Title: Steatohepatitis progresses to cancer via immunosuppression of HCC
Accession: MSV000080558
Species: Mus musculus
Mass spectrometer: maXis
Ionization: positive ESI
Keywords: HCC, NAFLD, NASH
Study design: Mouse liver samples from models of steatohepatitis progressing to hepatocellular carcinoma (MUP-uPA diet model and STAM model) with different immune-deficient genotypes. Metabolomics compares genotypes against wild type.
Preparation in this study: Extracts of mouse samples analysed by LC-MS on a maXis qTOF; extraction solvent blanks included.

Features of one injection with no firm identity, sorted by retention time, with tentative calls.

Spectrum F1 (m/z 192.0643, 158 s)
peakList = [(146.0595, 100, "C9H8NO+ (loss of CH2O2)"), (174.0536, 41, "C10H8NO2+ (loss of H2O)"), (192.0645, 39, "C10H10NO3+ precursor"), (147.0625, 9), (128.0488, 7, "C9H6N+ (loss of CH2O2 + H2O)"), (175.0572, 4)]
Annotation: Likely (2-oxo-2,3-dihydro-1H-indol-3-yl)acetic acid, O=C(O)CC1C(O)=Nc2ccccc21 (C10H9NO3, [M+H]+). Class: Indoles and derivatives.
Possible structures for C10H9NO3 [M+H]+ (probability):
  (2-oxo-2,3-dihydro-1H-indol-3-yl)acetic acid, O=C(O)CC1C(O)=Nc2ccccc21: 0.78
  4-hydroxy-1,2-dihydroquinoline-2-carboxylic acid, O=C(O)C1C=C(O)c2ccccc2N1: 0.03
  something else: 0.19

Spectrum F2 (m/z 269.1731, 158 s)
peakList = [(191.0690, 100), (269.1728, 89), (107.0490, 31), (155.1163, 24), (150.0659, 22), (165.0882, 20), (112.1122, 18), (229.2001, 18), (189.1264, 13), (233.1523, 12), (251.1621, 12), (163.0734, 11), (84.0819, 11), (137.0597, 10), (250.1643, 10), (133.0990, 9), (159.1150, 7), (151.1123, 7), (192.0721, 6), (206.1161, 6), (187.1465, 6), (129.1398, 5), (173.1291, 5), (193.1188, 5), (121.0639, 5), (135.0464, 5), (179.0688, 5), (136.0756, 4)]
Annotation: Losses from the precursor: H2O to 251.1621, 2 H2O to 233.1523. Fragments with one fitting formula: 151.1123 C10H15O+, 112.1122 C7H14N+.

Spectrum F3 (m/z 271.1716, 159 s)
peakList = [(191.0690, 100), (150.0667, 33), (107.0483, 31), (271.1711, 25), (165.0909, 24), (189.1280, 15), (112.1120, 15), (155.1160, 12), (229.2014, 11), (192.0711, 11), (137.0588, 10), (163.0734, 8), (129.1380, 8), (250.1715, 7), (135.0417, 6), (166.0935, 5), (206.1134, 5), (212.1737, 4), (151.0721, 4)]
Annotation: Fragments with one fitting formula: 129.1380 C7H17N2+.

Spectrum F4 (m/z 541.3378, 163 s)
peakList = [(541.3381, 100, "C30H45N4O5+ precursor"), (191.0696, 22, "C11H11O3+"), (377.2568, 7, "C25H33N2O+ (loss of C5H12N2O4)"), (539.2354, 6), (116.0721, 4), (192.0714, 4), (248.1279, 4, "C14H18NO3+"), (362.2429, 4), (538.2853, 3), (151.0738, 3, "C9H11O2+"), (155.1175, 3, "C8H15N2O+"), (319.2010, 3, "C18H27N2O3+"), (163.0721, 3), (247.1483, 3, "C19H19+"), (86.0976, 3), (136.0738, 3), (538.2395, 3), (277.1868, 2), (206.1181, 2, "C12H16NO2+"), (213.1279, 2, "C15H17O+"), (378.2502, 2, "C24H32N3O+ (loss of C6H13NO4)"), (285.1436, 2, "C13H21N2O5+"), (539.2954, 2), (110.0710, 2, "C5H8N3+"), (112.1120, 2, "C7H14N+"), (147.1109, 2, "C6H15N2O2+"), (360.2233, 2, "C20H30N3O3+ (loss of C10H15NO2)"), (269.1275, 2, "C16H17N2O2+")]
Annotation: Ion C30H45N4O5+, likely [M+H]+ of C30H44N4O5; structure open. This scan alone may not settle the call.

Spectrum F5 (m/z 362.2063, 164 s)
peakList = [(120.0820, 100), (360.1907, 98), (116.0709, 97, "C5H10NO2+"), (247.1427, 85, "C14H19N2O2+ (loss of C5H9NO2)"), (213.1213, 77, "C10H17N2O3+ (loss of C9H11NO)"), (86.0982, 39), (245.1260, 39, "C14H17N2O2+ (loss of C5H11NO2)"), (217.1339, 35, "C13H17N2O+ (loss of C6H11NO3)"), (219.1497, 34, "C13H19N2O+ (loss of C6H9NO3)"), (129.1017, 29, "C6H13N2O+"), (360.1576, 28), (156.0818, 27), (263.1420, 27), (121.0839, 27), (362.2050, 26, "C19H28N3O4+ precursor"), (201.1237, 24, "C9H17N2O3+ (loss of C10H11NO)"), (345.1307, 21), (204.0643, 21, "C11H10NO3+ (loss of C8H18N2O)"), (360.7027, 21), (185.1617, 19), (213.1621, 18, "C16H21+ (loss of C3H7N3O4)"), (229.1183, 18, "C10H17N2O4+ (loss of C9H11N)"), (121.0648, 17, "C8H9O+"), (227.1119, 17), (249.1248, 17), (157.1340, 17, "C8H17N2O+"), (221.1284, 17, "C12H17N2O2+ (loss of C7H11NO2)"), (90.0545, 16, "C3H8NO2+")]
Annotation: Ion C19H28N3O4+, likely [M+H]+ of C19H27N3O4; structure open. Class: Carboxylic acids and derivatives.
Possible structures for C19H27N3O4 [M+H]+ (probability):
  Phe-Val-Pro, CC(C)C(NC(=O)C(N)Cc1ccccc1)C(=O)N1CCCC1C(=O)O: 0.10
  Val-Phe-Pro, CC(C)C(N)C(=O)NC(Cc1ccccc1)C(=O)N1CCCC1C(=O)O: 0.05
  something else: 0.85

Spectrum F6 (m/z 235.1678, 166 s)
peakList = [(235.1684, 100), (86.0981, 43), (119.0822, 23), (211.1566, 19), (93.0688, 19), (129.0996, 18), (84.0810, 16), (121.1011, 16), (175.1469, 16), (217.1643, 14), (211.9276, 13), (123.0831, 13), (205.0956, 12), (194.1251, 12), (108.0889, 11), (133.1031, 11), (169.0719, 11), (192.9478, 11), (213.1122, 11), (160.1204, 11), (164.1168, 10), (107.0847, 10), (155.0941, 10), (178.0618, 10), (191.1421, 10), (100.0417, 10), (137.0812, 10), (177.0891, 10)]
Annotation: Losses from the precursor: C2H4O2 to 175.1469. Fragments with one fitting formula: 121.1011 C9H13+, 107.0847 C8H11+, 84.0810 C5H10N+.

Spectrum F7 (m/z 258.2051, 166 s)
peakList = [(258.2052, 100, "C14H28NO3+ precursor"), (240.1940, 24, "C14H26NO2+ (loss of H2O)"), (222.1835, 7, "C14H24NO+ (loss of 2 H2O)"), (241.1977, 4), (102.0364, 2), (84.0813, 1, "C5H10N+ (loss of C9H18O3)"), (86.0955, 1, "C5H12N+ (loss of C9H16O3)"), (116.0703, 1, "C5H10NO2+ (loss of C9H18O)")]
Annotation: Ion C14H28NO3+, likely [M+H]+ of C14H27NO3; structure open. This scan alone may not settle the call.

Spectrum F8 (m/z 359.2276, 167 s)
peakList = [(86.0976, 100), (228.1318, 86, "C10H18N3O3+ (loss of C6H13NO2)"), (213.1210, 66, "C10H17N2O3+ (loss of C6H14N2O2)"), (359.2245, 65, "C16H31N4O5+ precursor"), (200.1364, 57), (120.0808, 46, "C8H10N+"), (116.0709, 45, "C5H10NO2+"), (245.1294, 41), (246.1395, 34), (217.1344, 24), (229.1293, 23, "C9H17N4O3+ (loss of C7H14O2)"), (205.0951, 21), (239.1788, 20), (247.1375, 19, "C9H19N4O4+ (loss of C7H12O)"), (342.2047, 19), (211.1147, 19), (141.1033, 18), (357.1815, 16), (201.1239, 14, "C9H17N2O3+ (loss of C7H14N2O2)"), (183.1111, 14, "C9H15N2O2+ (loss of C7H16N2O3)"), (166.0842, 14), (132.1004, 13, "C6H14NO2+"), (313.1639, 12), (188.0673, 12), (211.1796, 12, "C12H23N2O+ (loss of C4H8N2O4)"), (343.2151, 12), (244.1096, 11), (184.1192, 11)]
Annotation: Ion C16H31N4O5+, likely [M+H]+ of C16H30N4O5; structure open. This scan alone may not settle the call.

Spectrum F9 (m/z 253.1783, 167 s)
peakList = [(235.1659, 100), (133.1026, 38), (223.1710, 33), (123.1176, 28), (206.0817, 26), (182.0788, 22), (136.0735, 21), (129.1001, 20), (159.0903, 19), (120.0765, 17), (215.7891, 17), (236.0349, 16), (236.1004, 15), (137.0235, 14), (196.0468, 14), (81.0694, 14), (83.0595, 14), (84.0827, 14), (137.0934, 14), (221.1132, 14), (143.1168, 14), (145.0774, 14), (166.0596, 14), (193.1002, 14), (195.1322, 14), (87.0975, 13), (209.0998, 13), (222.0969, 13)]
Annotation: Losses from the precursor: H2O to 235.1659. Fragments with one fitting formula: 81.0694 C6H9+.

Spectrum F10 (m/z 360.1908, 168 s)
peakList = [(228.1314, 100, "C10H18N3O3+ (loss of C9H8O)"), (360.1913, 65, "C19H26N3O4+ precursor"), (86.0975, 54), (120.0805, 50, "C8H10N+"), (245.1262, 48, "C14H17N2O2+ (loss of C5H9NO2)"), (116.0707, 48, "C5H10NO2+"), (200.1383, 42, "C9H18N3O2+ (loss of C10H8O2)"), (213.1231, 35, "C10H17N2O3+ (loss of C9H9NO)"), (217.1335, 30, "C13H17N2O+ (loss of C6H9NO3)"), (229.1177, 24, "C10H17N2O4+ (loss of C9H9N)"), (201.1227, 22, "C9H17N2O3+ (loss of C10H9NO)"), (247.1407, 18, "C14H19N2O2+ (loss of C5H7NO2)"), (246.1324, 18), (342.1976, 18), (129.1021, 15, "C6H13N2O+"), (358.2202, 15), (141.1043, 15), (358.1872, 14), (270.1764, 12), (197.1301, 11, "C15H17+ (loss of C4H9N3O4)"), (166.0866, 11, "C9H12NO2+ (loss of C10H14N2O2)"), (227.1742, 11), (143.1168, 10, "C7H15N2O+"), (199.1786, 10), (230.1160, 10, "C14H16NO2+ (loss of C5H10N2O2)"), (244.1031, 10), (231.1258, 9), (132.1025, 8, "C6H14NO2+")]
Annotation: Tentatively Phe-Pro-Pro, NC(Cc1ccccc1)C(=O)N1CCCC1C(=O)N1CCCC1C(=O)O or a related isomer (C19H25N3O4, [M+H]+).
Possible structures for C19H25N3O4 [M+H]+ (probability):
  Phe-Pro-Pro, NC(Cc1ccccc1)C(=O)N1CCCC1C(=O)N1CCCC1C(=O)O: 0.70
  something else: 0.30

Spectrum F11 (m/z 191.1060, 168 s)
peakList = [(191.1071, 100, "C12H15O2+ precursor"), (163.1103, 42, "C11H15O+ (loss of CO)"), (149.0956, 28, "C10H13O+ (loss of C2H2O)"), (173.0937, 12, "C12H13O+ (loss of H2O)"), (145.1015, 11, "C11H13+ (loss of CH2O2)"), (146.0534, 10), (135.1121, 8), (85.0672, 7), (131.0836, 7, "C10H11+ (loss of C2H4O2)"), (164.1183, 7), (172.0993, 5), (131.0640, 5), (121.9680, 4), (119.0882, 4), (121.1012, 4, "C9H13+ (loss of C3H2O2)"), (130.0492, 4), (146.0979, 4), (175.1134, 4), (91.0544, 4, "C7H7+ (loss of C5H8O2)"), (115.0520, 3), (147.0804, 3, "C10H11O+ (loss of C2H4O)"), (107.0877, 3), (158.0753, 3), (99.0798, 3, "C6H11O+ (loss of C6H4O)"), (133.1003, 3, "C10H13+ (loss of C2H2O2)"), (161.1064, 2)]
Annotation: Ion formula C12H15O2+; adduct and structure open. This scan alone may not settle the call.
Possible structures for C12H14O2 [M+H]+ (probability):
  3,5a,6,6a,9a,9b-hexahydro-1H-pentaleno[1,2-c]oxepin-9-one, O=C1C=CC2CC3C=CCOCC3C12: 0.05
  9-methyltricyclo[6.2.1.01,5]undec-9-ene-7,11-dione, CC1=CC23CCCC2CC(=O)C1C3=O: 0.04
  2-[(2E,4Z)-hepta-2,4-dien-3-yl]cyclopent-4-ene-1,3-dione, CC=C(C=CCC)C1C(=O)C=CC1=O: 0.04
  something else: 0.87

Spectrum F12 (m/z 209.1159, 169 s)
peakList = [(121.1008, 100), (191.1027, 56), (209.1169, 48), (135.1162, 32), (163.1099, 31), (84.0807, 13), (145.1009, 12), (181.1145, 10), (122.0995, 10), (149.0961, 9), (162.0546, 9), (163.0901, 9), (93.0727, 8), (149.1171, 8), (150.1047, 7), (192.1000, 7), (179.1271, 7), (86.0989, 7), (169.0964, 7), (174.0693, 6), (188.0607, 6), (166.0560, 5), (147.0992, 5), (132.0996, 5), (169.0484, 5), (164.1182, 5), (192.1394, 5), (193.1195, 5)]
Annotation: Losses from the precursor: CH2O2 to 163.1099, CH2O2 + H2O to 145.1009, C2H2O3 to 135.1162. Fragments with one fitting formula: 149.0961 C10H13O+, 145.1009 C11H13+, 135.1162 C10H15+, 121.1008 C9H13+, 84.0807 C5H10N+.

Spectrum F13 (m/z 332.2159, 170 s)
peakList = [(201.1211, 100, "C9H17N2O3+ (loss of C6H13NO2)"), (86.0979, 71), (173.1276, 70, "C8H17N2O2+ (loss of C7H13NO3)"), (332.2163, 49, "C15H30N3O5+ precursor"), (219.1310, 31, "C9H19N2O4+ (loss of C6H11NO)"), (132.1012, 24, "C6H14NO2+"), (120.0837, 16), (330.1973, 13), (116.0717, 11), (149.0624, 8), (227.1742, 8, "C12H23N2O2+ (loss of C3H7NO3)"), (296.1202, 8), (205.0979, 8), (174.1298, 8), (128.1082, 7), (330.1721, 7), (129.1039, 6), (183.1027, 6), (147.1140, 6), (313.1025, 6), (136.0741, 6, "C8H10NO+ (loss of C7H20N2O4)"), (148.0431, 6), (165.0621, 6), (312.1303, 6), (123.0453, 6), (199.1379, 6), (269.0123, 6), (214.1632, 5)]
Annotation: Best ion formula, uncertain: C15H30N3O5+. This scan alone may not settle the call.
Possible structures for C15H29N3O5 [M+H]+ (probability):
  Ser-Leu-Leu, CC(C)CC(NC(=O)C(CC(C)C)NC(=O)C(N)CO)C(=O)O: 0.13
  Ser-Ile-Ile, CCC(C)C(NC(=O)C(NC(=O)C(N)CO)C(C)CC)C(=O)O: 0.08
  Ser-Ile-Leu, CCC(C)C(NC(=O)C(N)CO)C(=O)NC(CC(C)C)C(=O)O: 0.07
  Thr-Val-Leu, CC(C)CC(NC(=O)C(NC(=O)C(N)C(C)O)C(C)C)C(=O)O: 0.06
  Ser-Leu-Ile, CCC(C)C(NC(=O)C(CC(C)C)NC(=O)C(N)CO)C(=O)O: 0.05
  something else: 0.61

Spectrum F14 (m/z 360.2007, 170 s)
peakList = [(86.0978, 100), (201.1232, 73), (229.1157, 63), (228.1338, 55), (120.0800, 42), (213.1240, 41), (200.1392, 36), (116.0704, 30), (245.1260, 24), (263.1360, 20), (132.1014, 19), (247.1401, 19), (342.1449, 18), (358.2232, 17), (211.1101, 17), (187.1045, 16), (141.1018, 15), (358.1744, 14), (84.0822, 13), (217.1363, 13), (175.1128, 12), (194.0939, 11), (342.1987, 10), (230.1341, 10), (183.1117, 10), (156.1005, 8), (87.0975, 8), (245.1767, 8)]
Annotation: Fragments with one fitting formula: 120.0800 C8H10N+, 116.0704 C5H10NO2+.

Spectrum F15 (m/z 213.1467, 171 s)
peakList = [(135.1148, 100, "C10H15+ (loss of C2H6O3)"), (195.1354, 68, "C12H19O2+ (loss of H2O)"), (213.1469, 30, "C12H21O3+ precursor"), (177.1232, 21), (194.1217, 15), (125.0633, 11), (136.1229, 9), (166.0872, 9), (196.1415, 9), (159.1203, 7), (195.0928, 7), (191.1520, 6), (124.0525, 6), (173.0733, 6), (86.1007, 6), (166.1250, 6), (143.9964, 5), (133.1022, 5), (134.1012, 5), (176.1197, 5), (169.2093, 5), (149.1311, 5, "C11H17+ (loss of CH2O2 + H2O)"), (157.1075, 5), (193.1195, 5), (84.9604, 4), (93.0710, 4), (120.0648, 4), (85.0756, 4)]
Annotation: Ion C12H21O3+, likely [M+H]+ of C12H20O3; structure open. This scan alone may not settle the call.
Possible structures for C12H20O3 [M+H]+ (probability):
  cucurbic acid, CCC=CCC1C(O)CCC1CC(=O)O: 0.44
  CCC=CCC1CCC(O)C1CC(=O)O: 0.04
  CCCCCC12OC(=O)CC1CCC2O: 0.03
  something else: 0.49

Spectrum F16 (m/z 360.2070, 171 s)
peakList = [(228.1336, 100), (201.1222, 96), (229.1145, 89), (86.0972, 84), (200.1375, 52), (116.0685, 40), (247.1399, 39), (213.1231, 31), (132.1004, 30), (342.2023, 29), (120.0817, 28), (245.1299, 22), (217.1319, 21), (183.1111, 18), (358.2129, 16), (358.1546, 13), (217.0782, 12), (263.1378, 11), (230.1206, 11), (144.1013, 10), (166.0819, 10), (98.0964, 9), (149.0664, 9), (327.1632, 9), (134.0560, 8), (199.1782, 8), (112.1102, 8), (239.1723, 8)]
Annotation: Fragments with one fitting formula: 112.1102 C7H14N+, 98.0964 C6H12N+, 86.0972 C5H12N+.

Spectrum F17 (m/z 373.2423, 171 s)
peakList = [(86.0971, 100, "C5H12N+"), (215.1382, 75, "C10H19N2O3+ (loss of C7H14N2O2)"), (132.1012, 74, "C6H14NO2+"), (242.1479, 39, "C11H20N3O3+ (loss of C6H13NO2)"), (373.2396, 36, "C17H33N4O5+ precursor"), (205.0947, 34, "C11H13N2O2+ (loss of C6H20N2O3)"), (243.1343, 27, "C11H19N2O4+ (loss of C6H14N2O)"), (227.1710, 25), (356.2164, 25, "C17H30N3O5+ (loss of NH3)"), (197.1252, 24), (188.0687, 24, "C11H10NO2+ (loss of C6H23N3O3)"), (371.2124, 16), (261.1526, 15, "C10H21N4O4+ (loss of C7H12O)"), (143.1154, 14), (355.2296, 13, "C17H31N4O4+ (loss of H2O)"), (244.1379, 11), (171.1132, 11, "C8H15N2O2+"), (120.0848, 11), (185.1272, 11, "C9H17N2O2+ (loss of C8H16N2O3)"), (199.1808, 10, "C11H23N2O+ (loss of C6H10N2O4)"), (239.1748, 10, "C13H23N2O2+ (loss of C4H10N2O3)"), (216.1384, 10, "C14H18NO+ (loss of C3H15N3O4)"), (245.1834, 9, "C12H25N2O3+ (loss of C5H8N2O2)"), (224.1378, 9, "C11H18N3O2+ (loss of C6H15NO3)"), (297.1527, 9), (339.1080, 9), (131.1158, 8, "C6H15N2O+"), (133.1019, 8)]
Annotation: Best ion formula, uncertain: C17H33N4O5+.
Possible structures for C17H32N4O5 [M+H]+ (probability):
  Gln-Ile-Leu, CCC(C)C(NC(=O)C(N)CCC(N)=O)C(=O)NC(CC(C)C)C(=O)O: 0.13
  Leu-Gln-Leu, CC(C)CC(N)C(=O)NC(CCC(N)=O)C(=O)NC(CC(C)C)C(=O)O: 0.09
  CCC(C)C(NC(=O)C(NC(=O)C(CCN)NC=O)C(C)CC)C(=O)O (in silico): 0.03
  something else: 0.75

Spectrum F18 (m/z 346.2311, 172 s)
peakList = [(215.1384, 100, "C10H19N2O3+ (loss of C6H13NO2)"), (86.0969, 95, "C5H12N+"), (346.2297, 66, "C16H32N3O5+ precursor"), (233.1461, 50), (187.1427, 50, "C9H19N2O2+ (loss of C7H13NO3)"), (199.1803, 43, "C11H23N2O+ (loss of C5H9NO4)"), (227.1719, 35), (344.2507, 26), (228.1796, 22), (231.1694, 11, "C11H23N2O3+ (loss of C5H9NO2)"), (188.1441, 10), (328.1777, 9), (344.2102, 9), (216.1436, 9), (87.1025, 8), (84.0822, 8), (344.1088, 8), (328.2193, 7, "C16H30N3O4+ (loss of H2O)"), (142.1207, 7, "C8H16NO+"), (213.1188, 6), (258.1686, 6, "C13H24NO4+ (loss of C3H8N2O)"), (132.0997, 6), (187.1149, 6), (305.1342, 6), (116.0677, 6), (129.0983, 6), (200.1217, 6), (262.0942, 6)]
Annotation: Tentatively Ile-Thr-Leu, CCC(C)C(N)C(=O)NC(C(=O)NC(CC(C)C)C(=O)O)C(C)O or a related isomer (C16H31N3O5, [M+H]+). Class: Polypeptides.

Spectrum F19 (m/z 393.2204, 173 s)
peakList = [(273.1794, 100, "C13H25N2O4+ (loss of C4H8O4)"), (393.2208, 62, "C17H33N2O8+ precursor"), (231.1684, 30, "C11H23N2O3+ (loss of C6H10O5)"), (128.1057, 26, "C7H14NO+"), (86.0972, 15, "C5H12N+"), (263.1372, 11, "C14H19N2O3+ (loss of C3H14O5)"), (274.1836, 10), (357.1975, 10, "C17H29N2O6+ (loss of 2 H2O)"), (228.1344, 8), (309.1774, 8, "C16H25N2O4+ (loss of CH8O4)"), (114.0912, 7, "C6H12NO+"), (375.2065, 6), (120.0804, 5, "C8H10N+"), (136.0733, 4), (235.1404, 4)]
Annotation: Best ion formula, uncertain: C17H33N2O8+. Another ion of the same compound would help confirm this.
